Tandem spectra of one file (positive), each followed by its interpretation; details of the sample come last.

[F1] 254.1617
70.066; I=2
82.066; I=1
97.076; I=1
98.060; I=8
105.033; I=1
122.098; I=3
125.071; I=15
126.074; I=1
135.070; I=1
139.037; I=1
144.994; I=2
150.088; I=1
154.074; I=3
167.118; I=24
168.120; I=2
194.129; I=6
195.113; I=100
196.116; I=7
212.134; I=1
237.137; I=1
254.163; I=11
Tentatively Verpacamide A, NC(N)=NCCCC1NC(=O)C2CCCN2C1=O or a related isomer (C11H19N5O2, [M+H]+). Likely class: Carboxylic acids and derivatives. Estimated probability 0.68. It comes off at 0.4 min.
Candidates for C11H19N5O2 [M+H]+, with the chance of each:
Verpacamide A, NC(N)=NCCCC1NC(=O)C2CCCN2C1=O 0.68
not listed 0.32
Fragment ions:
254.163 precursor
195.113 C10H15N2O2+ (loss of CH5N3)
194.129 C10H16N3O+ (loss of CH4N2O)
167.118 C9H15N2O+ (loss of C2H5N3O)
125.071 C6H9N2O+
98.060 C5H8NO+

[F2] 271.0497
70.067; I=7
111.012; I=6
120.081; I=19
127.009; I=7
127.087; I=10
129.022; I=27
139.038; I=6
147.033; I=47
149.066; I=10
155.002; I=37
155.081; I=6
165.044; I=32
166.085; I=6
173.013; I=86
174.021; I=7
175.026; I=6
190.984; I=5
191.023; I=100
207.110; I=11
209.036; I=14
Likely metal adduct ion. Estimated probability 0.62. It comes off at 0.5 min.

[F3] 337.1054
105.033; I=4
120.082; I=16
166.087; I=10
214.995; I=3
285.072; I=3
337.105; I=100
By mass alone: 120.082 C8H10N+. Commonly read as 120.082 (phenylalanine immonium), though other structures fit. Candidate ion formulas, none certain: C15H17N2O7+, score 0.31. It comes off at 0.6 min.

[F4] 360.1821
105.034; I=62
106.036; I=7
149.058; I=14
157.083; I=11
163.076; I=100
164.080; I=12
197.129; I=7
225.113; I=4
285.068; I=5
[M+NH4]+ of C20H22O5; best candidate, uncertain: Di(propylene glycol) dibenzoate, CC(COCC(C)OC(=O)c1ccccc1)OC(=O)c1ccccc1. Likely class: Benzene and substituted derivatives. Estimated probability 0.62. It comes off at 0.7 min.
Candidates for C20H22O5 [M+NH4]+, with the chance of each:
Di(propylene glycol) dibenzoate, CC(COCC(C)OC(=O)c1ccccc1)OC(=O)c1ccccc1 0.62
2-(2-benzoyloxypropoxy)propyl benzoate, CC(COC(=O)c1ccccc1)OCC(C)OC(=O)c1ccccc1 0.14
2-(1-benzoyloxypropan-2-yloxy)propyl benzoate, CC(COC(=O)c1ccccc1)OC(C)COC(=O)c1ccccc1 0.06
3-(3-benzoyloxypropoxy)propyl benzoate, O=C(OCCCOCCCOC(=O)c1ccccc1)c1ccccc1 0.04
not listed 0.14
Fragment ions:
225.113 C12H17O4+
163.076 C10H11O2+
105.034 C7H5O+

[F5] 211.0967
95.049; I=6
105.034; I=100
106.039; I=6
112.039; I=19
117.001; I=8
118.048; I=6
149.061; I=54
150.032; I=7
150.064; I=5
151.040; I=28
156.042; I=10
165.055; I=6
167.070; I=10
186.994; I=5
[M+H]+ of C11H14O4, probably 2-(2-Hydroxyethoxy)ethyl benzoate, O=C(OCCOCCO)c1ccccc1. Likely class: Benzene and substituted derivatives. This scan alone may not settle the call. Estimated probability 0.71. It comes off at 0.9 min.
Candidates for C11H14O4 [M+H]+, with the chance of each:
2-(2-Hydroxyethoxy)ethyl benzoate, O=C(OCCOCCO)c1ccccc1 0.71
not listed 0.29
Fragment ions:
167.070 C9H11O3+ (loss of C2H4O)
165.055 C9H9O3+ (loss of C2H6O)
156.042 C7H8O4+•
151.040 C8H7O3+ (loss of C3H8O)
149.061 C9H9O2+ (piece *CCOC(=O)c1ccccc1)
105.034 C7H5O+ benzoyl
95.049 C6H7O+

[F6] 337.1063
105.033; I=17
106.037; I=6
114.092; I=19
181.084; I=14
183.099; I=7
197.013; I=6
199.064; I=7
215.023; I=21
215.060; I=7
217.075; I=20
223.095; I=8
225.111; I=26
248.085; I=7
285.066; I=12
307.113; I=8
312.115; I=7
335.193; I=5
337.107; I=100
Ion formula probably C18H18NaO5+. This scan alone may not settle the call. It comes off at 1.0 min.

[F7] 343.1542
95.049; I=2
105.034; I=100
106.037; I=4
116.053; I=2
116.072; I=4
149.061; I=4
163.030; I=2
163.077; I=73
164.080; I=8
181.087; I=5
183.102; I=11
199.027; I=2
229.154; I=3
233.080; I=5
[M+H]+ of C20H22O5; best candidate, uncertain: Di(propylene glycol) dibenzoate, CC(COCC(C)OC(=O)c1ccccc1)OC(=O)c1ccccc1. Likely class: Benzene and substituted derivatives. Estimated probability 0.59. It comes off at 1.2 min.
Candidates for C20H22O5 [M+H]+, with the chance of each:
Di(propylene glycol) dibenzoate, CC(COCC(C)OC(=O)c1ccccc1)OC(=O)c1ccccc1 0.59
2-(2-benzoyloxypropoxy)propyl benzoate, CC(COC(=O)c1ccccc1)OCC(C)OC(=O)c1ccccc1 0.11
3-(3-benzoyloxypropoxy)propyl benzoate, O=C(OCCCOCCCOC(=O)c1ccccc1)c1ccccc1 0.10
2-(1-benzoyloxypropan-2-yloxy)propyl benzoate, CC(COC(=O)c1ccccc1)OC(C)COC(=O)c1ccccc1 0.09
not listed 0.11
Fragment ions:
183.102 C10H15O3+
181.087 C10H13O3+
163.077 C10H11O2+
149.061 C9H9O2+
105.034 C7H5O+

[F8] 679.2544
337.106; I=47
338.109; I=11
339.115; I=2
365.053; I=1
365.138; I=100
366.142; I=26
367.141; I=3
Candidate ion formulas, none certain: C40H39O10+, score 0.14. It comes off at 1.2 min.

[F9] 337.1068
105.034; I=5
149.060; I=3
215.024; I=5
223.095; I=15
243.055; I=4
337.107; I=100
Ion formula probably C18H18NaO5+. It comes off at 1.6 min.

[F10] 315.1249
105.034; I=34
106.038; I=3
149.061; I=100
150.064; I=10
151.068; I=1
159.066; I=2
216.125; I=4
[M+H]+ of C18H18O5; best candidate, uncertain: Diethylene glycol dibenzoate, O=C(OCCOCCOC(=O)c1ccccc1)c1ccccc1. Estimated probability 0.56. It comes off at 1.6 min.
Candidates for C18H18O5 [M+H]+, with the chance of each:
Diethylene glycol dibenzoate, O=C(OCCOCCOC(=O)c1ccccc1)c1ccccc1 0.56
not listed 0.44
Fragment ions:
149.061 C9H9O2+
105.034 C7H5O+

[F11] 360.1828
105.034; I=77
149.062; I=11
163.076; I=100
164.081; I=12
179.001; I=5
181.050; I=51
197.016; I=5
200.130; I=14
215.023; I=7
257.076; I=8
[M+NH4]+ of C20H22O5; best candidate, uncertain: Di(propylene glycol) dibenzoate, CC(COCC(C)OC(=O)c1ccccc1)OC(=O)c1ccccc1. Likely class: Benzene and substituted derivatives. Estimated probability 0.60. It comes off at 1.7 min.
Candidates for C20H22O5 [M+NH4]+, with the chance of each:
Di(propylene glycol) dibenzoate, CC(COCC(C)OC(=O)c1ccccc1)OC(=O)c1ccccc1 0.60
2-(2-benzoyloxypropoxy)propyl benzoate, CC(COC(=O)c1ccccc1)OCC(C)OC(=O)c1ccccc1 0.14
2-(1-benzoyloxypropan-2-yloxy)propyl benzoate, CC(COC(=O)c1ccccc1)OC(C)COC(=O)c1ccccc1 0.06
3-(3-benzoyloxypropoxy)propyl benzoate, O=C(OCCCOCCCOC(=O)c1ccccc1)c1ccccc1 0.04
not listed 0.16
Fragment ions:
200.130 C10H18NO3+
181.050 C9H9O4+
163.076 C10H11O2+
105.034 C7H5O+

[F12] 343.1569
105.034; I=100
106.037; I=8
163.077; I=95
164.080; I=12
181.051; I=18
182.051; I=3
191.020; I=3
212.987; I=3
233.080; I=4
[M+H]+ of C20H22O5; best candidate, uncertain: Di(propylene glycol) dibenzoate, CC(COCC(C)OC(=O)c1ccccc1)OC(=O)c1ccccc1. Likely class: Benzene and substituted derivatives. Estimated probability 0.60. It comes off at 1.8 min.
Candidates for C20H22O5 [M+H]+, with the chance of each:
Di(propylene glycol) dibenzoate, CC(COCC(C)OC(=O)c1ccccc1)OC(=O)c1ccccc1 0.60
2-(2-benzoyloxypropoxy)propyl benzoate, CC(COC(=O)c1ccccc1)OCC(C)OC(=O)c1ccccc1 0.11
3-(3-benzoyloxypropoxy)propyl benzoate, O=C(OCCCOCCCOC(=O)c1ccccc1)c1ccccc1 0.10
2-(1-benzoyloxypropan-2-yloxy)propyl benzoate, CC(COC(=O)c1ccccc1)OC(C)COC(=O)c1ccccc1 0.09
not listed 0.10
Fragment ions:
233.080 C13H13O4+
181.051 C9H9O4+
163.077 C10H11O2+
105.034 C7H5O+

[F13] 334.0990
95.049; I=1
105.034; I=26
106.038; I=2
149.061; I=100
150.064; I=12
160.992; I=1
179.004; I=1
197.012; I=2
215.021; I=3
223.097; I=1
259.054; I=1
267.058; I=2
No confident match or formula. It comes off at 1.8 min.

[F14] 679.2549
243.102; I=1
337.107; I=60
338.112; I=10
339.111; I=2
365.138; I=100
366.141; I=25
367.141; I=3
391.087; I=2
Candidate ion formulas, none certain: C40H39O10+, score 0.16. It comes off at 1.8 min.

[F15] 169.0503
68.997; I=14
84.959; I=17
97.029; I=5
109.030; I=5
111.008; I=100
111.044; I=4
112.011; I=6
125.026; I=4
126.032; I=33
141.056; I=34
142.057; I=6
[M+H]+ of C8H8O4; best candidate, uncertain: 2,6-Dimethoxyquinone, COC1=CC(=O)C=C(OC)C1=O. Likely class: Organooxygen compounds. Estimated probability 0.60. It comes off at 1.8 min.
Candidates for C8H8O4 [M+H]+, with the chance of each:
2,6-Dimethoxyquinone, COC1=CC(=O)C=C(OC)C1=O 0.60
2,5-Dimethoxy-1,4-benzoquinone, COC1=CC(=O)C(OC)=CC1=O 0.14
4,5-dimethoxycyclohexa-3,5-diene-1,2-dione, COC1=CC(=O)C(=O)C=C1OC 0.05
3,5-dimethoxycyclohexa-3,5-diene-1,2-dione, COC1=CC(=O)C(=O)C(OC)=C1 0.04
not listed 0.17
Fragment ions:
141.056 C7H9O3+ (loss of CO)
126.032 C6H6O3+•
111.008 C5H3O3+ (loss of C3H6O)
109.030 C6H5O2+ (loss of C2H4O2)
97.029 C5H5O2+ (loss of C3H4O2)
68.997 C3HO2+

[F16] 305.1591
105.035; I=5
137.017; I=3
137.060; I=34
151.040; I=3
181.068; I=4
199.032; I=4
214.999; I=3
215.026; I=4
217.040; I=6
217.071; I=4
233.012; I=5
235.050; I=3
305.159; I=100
[M+Na]+ of C12H26O7, probably Hexaethylene glycol, OCCOCCOCCOCCOCCOCCO. Another ion of the same compound would help confirm this. Estimated probability 0.75. It comes off at 1.9 min.
Fragment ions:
305.159 precursor
217.071 C7H14NaO6+ (loss of C5H12O)
137.060 C8H9O2+
105.035 C7H5O+

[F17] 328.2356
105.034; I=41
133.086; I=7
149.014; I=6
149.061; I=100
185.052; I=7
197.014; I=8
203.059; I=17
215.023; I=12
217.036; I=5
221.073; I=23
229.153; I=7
Unknown. It comes off at 2.1 min.

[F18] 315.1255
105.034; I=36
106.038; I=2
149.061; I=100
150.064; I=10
[M+H]+ of C18H18O5; best candidate, uncertain: Diethylene glycol dibenzoate, O=C(OCCOCCOC(=O)c1ccccc1)c1ccccc1. Estimated probability 0.56. It comes off at 2.2 min.
Candidates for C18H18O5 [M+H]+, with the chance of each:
Diethylene glycol dibenzoate, O=C(OCCOCCOC(=O)c1ccccc1)c1ccccc1 0.56
not listed 0.44
Fragment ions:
149.061 C9H9O2+
105.034 C7H5O+

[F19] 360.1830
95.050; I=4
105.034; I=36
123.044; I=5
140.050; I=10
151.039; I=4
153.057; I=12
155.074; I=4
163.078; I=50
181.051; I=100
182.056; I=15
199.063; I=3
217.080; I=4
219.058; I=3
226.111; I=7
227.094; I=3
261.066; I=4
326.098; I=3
Likely formula C20H22O5 ([M+NH4]+, ion C20H26NO5+). Estimated probability 0.72. It comes off at 2.3 min.
Candidates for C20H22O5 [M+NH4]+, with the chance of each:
Di(propylene glycol) dibenzoate, CC(COCC(C)OC(=O)c1ccccc1)OC(=O)c1ccccc1 0.09
2-(2-benzoyloxypropoxy)propyl benzoate, CC(COC(=O)c1ccccc1)OCC(C)OC(=O)c1ccccc1 0.04
3-(3-benzoyloxypropoxy)propyl benzoate, O=C(OCCCOCCCOC(=O)c1ccccc1)c1ccccc1 0.04
not listed 0.83
Fragment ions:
181.051 C9H9O4+
153.057 C8H9O3+
151.039 C8H7O3+
123.044 C7H7O2+
105.034 C7H5O+
95.050 C6H7O+

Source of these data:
Sample origin: Homo sapiens
Acquired on: maXis
Preparation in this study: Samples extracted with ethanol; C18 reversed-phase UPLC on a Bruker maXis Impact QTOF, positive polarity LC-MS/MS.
Clinical group: healthy late preterm infant
Material: oral cavity swab
Method: C18 RP-UPLC maXis Impact positive mode
